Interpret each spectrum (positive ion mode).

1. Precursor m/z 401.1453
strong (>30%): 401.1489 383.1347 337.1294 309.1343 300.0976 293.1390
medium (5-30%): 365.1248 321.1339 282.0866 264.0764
Neutral losses: 2 H2O to 365.1248, CH2O2 + H2O to 337.1294. Ranked ion formulas (unconfirmed): C19H21N4O6+ 0.90. Top candidate: [M+H]+ of C19H20N4O6. Assuming C19H21N4O6+: fragment formulas: 383.1347 C19H19N4O5+, 365.1248 C19H17N4O4+, 337.1294 C18H17N4O3+, 300.0976 C15H14N3O4+, 264.0764 C15H10N3O2+. Eluted at 5.9 min.

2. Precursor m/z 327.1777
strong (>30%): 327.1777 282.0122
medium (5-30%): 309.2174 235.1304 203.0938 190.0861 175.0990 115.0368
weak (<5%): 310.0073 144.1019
Low-mass fragments fit 144.1019 C7H14NO2+. Eluted at 6.0 min.

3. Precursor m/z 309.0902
strong (>30%): 174.0550 [C10H8NO2+ (C4H9NO2S lost)] 160.0426 [C6H10NO2S+ (C8H7NO2 lost)] 105.0338 [C7H5O+]
medium (5-30%): 309.0896 [C14H17N2O4S+ (precursor)] 188.0376 [C7H10NO3S+ (C7H7NO lost)] 136.0427 [C4H10NO2S+ (C10H7NO2 lost)] 134.0271 [C4H8NO2S+ (C10H9NO2 lost)] 125.0598 [C7H9O2+ (C7H8N2O2S lost)] 100.0219 [C4H6NS+] 95.0496 [C6H7O+]
C14H17N2O4S+; most likely C14H16N2O4S as [M+H]+. No structure assigned. Eluted at 6.0 min.

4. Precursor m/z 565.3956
strong (>30%): 565.3952 [C30H53N4O6+ (precursor)] 530.3585 [C30H48N3O5+ (H2O + NH3 lost)] 280.1654 [C14H22N3O3+] 263.1388 [C14H19N2O3+] 115.0868 [C5H11N2O+]
medium (5-30%): 547.3849 [C30H51N4O5+ (H2O lost)] 250.2163 [C16H28NO+] 166.0860 [C9H12NO2+] 120.0810 [C8H10N+] 112.0759 [C6H10NO+]
Best ion formula, uncertain: C30H53N4O6+. Eluted at 6.0 min.

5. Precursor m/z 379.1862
strong (>30%): 361.1706 257.1286 [C15H17N2O2+ (C4H10O4 lost)] 245.1287 [C14H17N2O2+ (C5H10O4 lost)]
medium (5-30%): 343.1524 203.1201 123.0807 [C8H11O+] 109.0650 [C7H9O+] 95.0497 [C6H7O+] 83.0496 [C5H7O+] 81.0341 [C5H5O+]
C19H27N2O6+; most likely C19H26N2O6 as [M+H]+. No structure assigned. A better scan would help confirm this. Eluted at 6.0 min.
Structure candidates for C19H26N2O6 [M+H]+, most likely first: Cc1cc2c3c(c1C)C(C)CCn3c(=O)c(=O)n2CC(O)C(O)C(O)CO: 0.39 | CC(O)C(O)C(O)C(O)C1N2CC3(C)CN1CC1(C=C(C=O)C(=O)C=C31)C2 (in silico): 0.04 | other: 0.57

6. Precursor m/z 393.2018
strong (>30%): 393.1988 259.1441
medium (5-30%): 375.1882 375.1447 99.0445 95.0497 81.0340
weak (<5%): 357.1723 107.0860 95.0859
Ranked ion formulas (unconfirmed): C20H29N2O6+ 0.86. Top candidate: [M+H]+ of C20H28N2O6. Assuming C20H29N2O6+: fragment formulas: 259.1441 C15H19N2O2+, 107.0860 C8H11+, 99.0445 C5H7O2+, 95.0859 C7H11+, 95.0497 C6H7O+, 81.0340 C5H5O+. Eluted at 6.0 min.

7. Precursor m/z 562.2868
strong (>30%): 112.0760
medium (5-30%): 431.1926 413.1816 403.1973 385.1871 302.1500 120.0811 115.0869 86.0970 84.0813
Low-mass fragments fit 120.0811 C8H10N+, 115.0869 C5H11N2O+, 112.0760 C6H10NO+, 86.0970 C5H12N+, 84.0813 C5H10N+. Commonly read as 84.0813 (lysine or pipecolate immonium), though other structures fit. Ranked ion formulas (unconfirmed): C27H40N5O8+ 0.32. Eluted at 6.1 min.

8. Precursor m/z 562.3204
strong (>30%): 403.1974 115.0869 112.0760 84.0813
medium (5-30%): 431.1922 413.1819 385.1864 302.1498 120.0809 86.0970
Low-mass fragments fit 120.0809 C8H10N+, 115.0869 C5H11N2O+, 112.0760 C6H10NO+, 86.0970 C5H12N+, 84.0813 C5H10N+. Commonly read as 84.0813 (lysine or pipecolate immonium), though other structures fit. Eluted at 6.1 min.

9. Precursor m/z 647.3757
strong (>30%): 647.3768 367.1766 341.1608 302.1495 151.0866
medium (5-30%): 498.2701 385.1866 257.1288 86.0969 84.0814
Low-mass fragments fit 151.0866 C8H11N2O+, 86.0969 C5H12N+, 84.0814 C5H10N+. Commonly read as 86.0969 (leucine or isoleucine immonium), 84.0814 (lysine or pipecolate immonium), though other structures fit. Ranked ion formulas (unconfirmed): C32H51N6O8+ 0.26. Eluted at 6.1 min.

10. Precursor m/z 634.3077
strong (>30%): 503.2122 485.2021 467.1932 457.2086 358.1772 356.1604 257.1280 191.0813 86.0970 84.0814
Low-mass fragments fit 86.0970 C5H12N+, 84.0814 C5H10N+. Commonly read as 86.0970 (leucine or isoleucine immonium), 84.0814 (lysine or pipecolate immonium), though other structures fit. Eluted at 6.1 min.

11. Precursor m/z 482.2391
strong (>30%): 482.2402 [C25H32N5O5+ (precursor)] 199.1189 [C8H15N4O2+] 147.0440 [C9H7O2+] 131.1292 [C5H15N4+]
medium (5-30%): 182.0922 [C8H12N3O2+] 141.0659 [C6H9N2O2+] 140.0708 [C7H10NO2+] 115.0869 [C5H11N2O+] 114.1029 [C5H12N3+]
weak (<5%): 139.0869 [C7H11N2O+]
Best ion formula, uncertain: C25H32N5O5+. Eluted at 6.1 min.

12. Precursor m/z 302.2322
strong (>30%): 302.2326 [C16H32NO4+ (precursor)] 284.2217 [C16H30NO3+ (H2O lost)] 266.2112 [C16H28NO2+ (2 H2O lost)] 248.2007 [C16H26NO+ (3 H2O lost)]
medium (5-30%): 222.1850 [C14H24NO+ (C2H8O3 lost)] 121.0997 109.0998 95.0844 93.0687 81.0690
C16H32NO4+; most likely C16H31NO4 as [M+H]+. No structure assigned. Eluted at 6.1 min.

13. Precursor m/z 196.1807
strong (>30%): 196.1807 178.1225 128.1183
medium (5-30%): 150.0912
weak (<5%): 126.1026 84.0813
Neutral losses: C5H8 to 128.1183. Low-mass fragments fit 128.1183 C6H14N3+. Eluted at 6.1 min.

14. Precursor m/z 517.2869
strong (>30%): 517.2936 [C23H41N4O9+ (precursor)] 231.1703 [C11H23N2O3+] 86.0970 [C5H12N+]
medium (5-30%): 386.1925 [C17H28N3O7+ (C6H13NO2 lost)] 287.1237 [C12H19N2O6+] 281.1495 [C14H21N2O4+] 259.1288 [C11H19N2O5+] 173.0558 [C6H9N2O4+] 147.0915 [C9H11N2+] 132.1020 [C6H14NO2+]
Best ion formula, uncertain: C23H41N4O9+. Eluted at 6.1 min.
Structure candidates for C23H40N4O9 [M+H]+, most likely first: CC(C)CC(N)C(=O)NC(CC(C(=O)O)C(=O)O)C(=O)NC(CC(C)C)C(=O)NC(C(=O)O)C(C)C (in silico): 0.11 | other: 0.89

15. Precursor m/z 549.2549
strong (>30%): 372.1552 [C19H22N3O5+ (C7H15NO4 lost)] 354.1445 [C19H20N3O4+ (C7H17NO5 lost)] 271.1075 [C15H15N2O3+] 229.0970 [C13H13N2O2+] 164.0705 [C9H10NO2+] 154.0862 [C8H12NO2+] 122.0602 [C7H8NO+]
medium (5-30%): 400.1500 [C20H22N3O6+ (C6H15NO3 lost)] 390.1655 [C19H24N3O6+ (C7H13NO3 lost)] 86.0969 [C5H12N+]
Best ion formula, uncertain: C26H37N4O9+. Eluted at 6.1 min.

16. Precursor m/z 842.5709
strong (>30%): 84.0813 [C5H10N+]
medium (5-30%): 842.5679 [C40H76N9O10+ (precursor)] 215.1398 [C10H19N2O3+] 213.1587 197.1650 [C11H21N2O+] 187.1445 [C9H19N2O2+] 185.1656 [C10H21N2O+] 183.1491 [C10H19N2O+] 129.1025 [C6H13N2O+] 86.0968 [C5H12N+]
Tentatively CCC(C)C(NC(=O)C(C)NC(=O)C(N)C(C)C)C(=O)NC(C(=O)NC(C(=O)NC(CC(C)C)C(=O)NC(C(=O)NC(CCCCN)C(=O)O)C(C)C)C(C)C)C(C)O or a related isomer (C40H75N9O10, [M+H]+). Likely class: Carboxylic acids and derivatives. Eluted at 6.2 min.

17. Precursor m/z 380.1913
strong (>30%): 173.0809 [C8H13O4+] 155.0702 [C8H11O3+] 87.0446 [C4H7O2+]
medium (5-30%): 345.1693 317.1747 277.1281 [C12H21O7+ (C4H9NO2 lost)] 259.1169 195.0629 191.0913 [C8H15O5+ (C8H15NO4 lost)] 105.0551 [C4H9O3+]
Tentatively CC(O)CC(=O)OC(C)CC(=O)OC(C)CC(=O)OC(C)CC(=O)O (C16H26O9, [M+NH4]+). Eluted at 6.2 min.
Structure candidates for C16H26O9 [M+NH4]+, most likely first: CC(O)CC(=O)OC(C)CC(=O)OC(C)CC(=O)OC(C)CC(=O)O: 0.69 | other: 0.31

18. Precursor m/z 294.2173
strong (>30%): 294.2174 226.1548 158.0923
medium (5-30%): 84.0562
Neutral losses: C5H8 to 226.1548. Ranked ion formulas (unconfirmed): C16H28N3O2+ 0.84. Top candidate: [M+H]+ of C16H27N3O2. Assuming C16H28N3O2+: fragment formulas: 226.1548 C11H20N3O2+, 158.0923 C6H12N3O2+, 84.0562 C3H6N3+. Eluted at 6.2 min.

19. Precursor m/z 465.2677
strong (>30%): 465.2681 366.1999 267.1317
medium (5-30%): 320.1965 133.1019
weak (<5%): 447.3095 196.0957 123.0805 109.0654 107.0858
Low-mass fragments fit 133.1019 C10H13+, 123.0805 C8H11O+, 109.0654 C7H9O+, 107.0858 C8H11+. Eluted at 6.2 min.

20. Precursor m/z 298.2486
strong (>30%): 298.2488 [C16H32N3O2+ (precursor)]
medium (5-30%): 230.1862 [C11H24N3O2+ (C5H8 lost)] 162.1237 [C6H16N3O2+ (C10H16 lost)] 120.1021 [C5H14NO2+ (C11H18N2 lost)] 102.0917 [C5H12NO+ (C11H20N2O lost)] 84.0813 [C5H10N+]
weak (<5%): 144.1132 [C6H14N3O+ (C10H18O lost)] 140.1182 [C7H14N3+ (C9H18O2 lost)] 127.0867 [C6H11N2O+ (C10H21NO lost)] 126.1027 [C6H12N3+ (C10H20O2 lost)]
C16H32N3O2+; most likely C16H31N3O2 as [M+H]+. No structure assigned. Eluted at 6.2 min.

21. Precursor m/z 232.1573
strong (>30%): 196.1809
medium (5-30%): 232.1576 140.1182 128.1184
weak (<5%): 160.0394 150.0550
Neutral losses: HCl to 196.1809. Low-mass fragments fit 140.1182 C7H14N3+, 128.1184 C6H14N3+. Eluted at 6.2 min.

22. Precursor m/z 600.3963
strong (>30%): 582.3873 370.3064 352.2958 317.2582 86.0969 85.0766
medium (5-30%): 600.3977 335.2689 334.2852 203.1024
Neutral losses: H2O to 582.3873. Ranked ion formulas (unconfirmed): C29H54N5O8+ 0.59. Top candidate: [M+H]+ of C29H53N5O8. Assuming C29H54N5O8+: fragments: 582.3873 C29H52N5O7+, 370.3064 C20H40N3O3+, 352.2958 C20H38N3O2+, 334.2852 C20H36N3O+, 203.1024 C8H15N2O4+, 86.0969 C5H12N+, 85.0766 C4H9N2+. Eluted at 6.3 min.

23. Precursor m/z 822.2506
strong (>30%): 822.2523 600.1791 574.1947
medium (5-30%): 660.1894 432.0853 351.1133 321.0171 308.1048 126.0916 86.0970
Low-mass fragments fit 126.0916 C7H12NO+, 86.0970 C5H12N+. Commonly read as 86.0970 (leucine or isoleucine immonium), though other structures fit. Eluted at 6.3 min.

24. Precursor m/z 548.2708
strong (>30%): 97.0765 [C5H9N2+]
medium (5-30%): 339.2021 [C15H31O8+] 316.1291 [C16H18N3O4+] 236.1494 [C10H22NO5+] 233.1501 [C10H21N2O4+] 215.1391 [C10H19N2O3+] 187.1439 [C9H19N2O2+] 132.1021 [C6H14NO2+] 120.0810 [C8H10N+] 86.0970 [C5H12N+]
Best ion formula, uncertain: C26H38N5O8+. Eluted at 6.3 min.

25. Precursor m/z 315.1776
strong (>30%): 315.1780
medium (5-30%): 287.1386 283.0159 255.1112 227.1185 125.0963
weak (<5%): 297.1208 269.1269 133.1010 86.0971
Low-mass fragments fit 133.1010 C10H13+, 125.0963 C8H13O+, 86.0971 C5H12N+. Commonly read as 86.0971 (leucine or isoleucine immonium), though other structures fit. Eluted at 6.3 min.

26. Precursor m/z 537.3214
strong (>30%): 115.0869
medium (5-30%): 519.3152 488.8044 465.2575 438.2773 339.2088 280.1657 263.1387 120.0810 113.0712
Low-mass fragments fit 120.0810 C8H10N+, 115.0869 C5H11N2O+, 113.0712 C5H9N2O+. Commonly read as 120.0810 (phenylalanine immonium), though other structures fit. Eluted at 6.3 min.

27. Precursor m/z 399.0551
strong (>30%): 381.0444 [C16H18BrN2O4+ (H2O lost)] 338.0385 [C15H17BrNO3+ (CH3NO2 lost)] 292.0329 [C14H15BrNO+ (C2H5NO4 lost)]
medium (5-30%): 353.0494 [C15H18BrN2O3+ (CH2O2 lost)] 335.0395 [C15H16BrN2O2+ (CH2O2 + H2O lost)] 321.0240 [C14H14BrN2O2+ (C2H6O3 lost)] 307.0437 [C14H16BrN2O+ (C2H4O4 lost)] 140.0706 [C7H10NO2+] 132.0738 131.0704 [C6H11O3+]
Best ion formula, uncertain: C16H20BrN2O5+. Eluted at 6.3 min.

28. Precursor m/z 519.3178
strong (>30%): 204.1383 [C13H18NO+]
medium (5-30%): 402.2380 303.1702 [C17H23N2O3+] 275.1754 [C16H23N2O2+]
weak (<5%): 118.0653
C27H43N4O6+; most likely C27H42N4O6 as [M+H]+. No structure assigned. Eluted at 6.3 min.

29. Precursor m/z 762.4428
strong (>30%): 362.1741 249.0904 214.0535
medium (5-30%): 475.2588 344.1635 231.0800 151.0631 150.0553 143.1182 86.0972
Low-mass fragments fit 143.1182 C7H15N2O+, 86.0972 C5H12N+. Commonly read as 86.0972 (leucine or isoleucine immonium), though other structures fit. Eluted at 6.4 min.

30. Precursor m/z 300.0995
strong (>30%): 282.0889 [C14H17ClNO3+ (H2O lost)] 254.0941 [C13H17ClNO2+ (CH2O2 lost)] 246.1123 [C14H16NO3+ (H3ClO lost)]
medium (5-30%): 272.1045 [C13H19ClNO3+ (CO lost)] 218.1175 [C13H16NO2+ (CH3ClO2 lost)] 190.1223 [C12H16NO+ (C2H3ClO3 lost)] 146.0600 [C9H8NO+ (C5H11ClO3 lost)]
weak (<5%): 175.0627
C14H19ClNO4+; most likely C14H18ClNO4 as [M+H]+. No structure assigned. Eluted at 6.4 min.

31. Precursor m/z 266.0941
strong (>30%): 266.0941 [C14H17ClNO2+ (precursor)] 230.1417 230.1176 [C14H16NO2+ (HCl lost)] 194.0367 [C10H9ClNO+ (C4H8O lost)] 160.0756 [C10H10NO+ (C4H7ClO lost)] 159.0678 [C10H9NO+•]
medium (5-30%): 212.1068 [C14H14NO+ (H3ClO lost)] 202.1223 [C13H16NO+ (CHClO lost)] 188.1063 174.0793
C14H17ClNO2+; most likely C14H16ClNO2 as [M+H]+. No structure assigned. Eluted at 6.4 min.

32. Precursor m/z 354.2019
strong (>30%): 211.1440 [C11H19N2O2+ (C6H9NO3 lost)] 116.0709 [C5H10NO2+]
medium (5-30%): 354.2014 [C17H28N3O5+ (precursor)] 195.0765 [C9H11N2O3+ (C8H17NO2 lost)] 183.1492 [C10H19N2O+ (C7H9NO4 lost)] 143.0815 [C6H11N2O2+] 101.0601 [C5H9O2+] 86.0969 [C5H12N+]
weak (<5%): 157.0973 [C7H13N2O2+ (C10H15NO3 lost)] 136.0619
Best ion formula, uncertain: C17H28N3O5+. This spectrum alone may not be enough to confirm it. Eluted at 6.4 min.

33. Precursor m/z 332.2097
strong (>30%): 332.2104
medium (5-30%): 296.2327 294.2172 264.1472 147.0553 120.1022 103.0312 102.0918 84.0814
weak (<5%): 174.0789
Neutral losses: C5H8 to 264.1472. Low-mass fragments fit 120.1022 C5H14NO2+, 102.0918 C5H12NO+, 84.0814 C5H10N+. Commonly read as 84.0814 (lysine or pipecolate immonium), though other structures fit. Eluted at 6.4 min.

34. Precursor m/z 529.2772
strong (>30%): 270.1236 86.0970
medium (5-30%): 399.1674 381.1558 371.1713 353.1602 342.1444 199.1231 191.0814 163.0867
Low-mass fragments fit 86.0970 C5H12N+. Commonly read as 86.0970 (leucine or isoleucine immonium), though other structures fit. Eluted at 6.5 min.

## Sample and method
Source given for the study: environmental samples
Instrument: Q Exactive
Preparation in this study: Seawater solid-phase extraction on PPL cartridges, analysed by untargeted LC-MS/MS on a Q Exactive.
Study design: Coastal seawater samples from Algoa Bay, South Africa, collected in 2019, were extracted and profiled by untargeted LC-MS/MS to characterise dissolved organic matter. Runs include DOM samples, Green and Salty sample groups, blanks and pooled QCs.
Material: coastal sea water DOM
Extract: PPL solid-phase extraction
Dataset: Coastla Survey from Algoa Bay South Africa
